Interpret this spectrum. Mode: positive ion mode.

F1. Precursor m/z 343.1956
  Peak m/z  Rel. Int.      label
   86.0950         28  C5H12N+
  110.0684         10
  116.0703         10 C5H10NO2+
  129.1009          9 C6H13N2O+
  136.0744          7 C8H10NO+
  138.0898         13 C8H12NO+
  141.0989         21
  146.0914         12 C5H12N3O2+
  152.0695          7 C8H10NO2+
  155.1158         17 C8H15N2O+
  156.0974          7
  169.0929          8
  178.0708          8
  183.1097         11 C9H15N2O2+
  186.1203         11 C8H16N3O2+
  197.0976          7
  200.1384         17
  201.1214         11 C9H17N2O3+
  237.0561         14
  295.1660          7
  341.1779         28
  343.1957        100 C15H27N4O5+ (precursor)
What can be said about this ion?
Likely formula C15H26N4O5 ([M+H]+, ion C15H27N4O5+). Class: Carboxylic acids and derivatives. A better scan would help confirm this. Confidence 0.91. Observed at 111 s.
Ranked candidates for C15H26N4O5 [M+H]+: Asn-Ile-Pro, CCC(C)C(NC(=O)C(N)CC(N)=O)C(=O)N1CCCC1C(=O)O (0.13); Asn-Leu-Pro, CC(C)CC(NC(=O)C(N)CC(N)=O)C(=O)N1CCCC1C(=O)O (0.03); other (0.84)

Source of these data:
Species: Homo sapiens
Acquired on: maXis
Preparation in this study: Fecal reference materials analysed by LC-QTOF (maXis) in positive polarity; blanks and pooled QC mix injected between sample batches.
Method: positive polarity, maXis Q-TOF
Material: homogenized human fecal material
Dataset: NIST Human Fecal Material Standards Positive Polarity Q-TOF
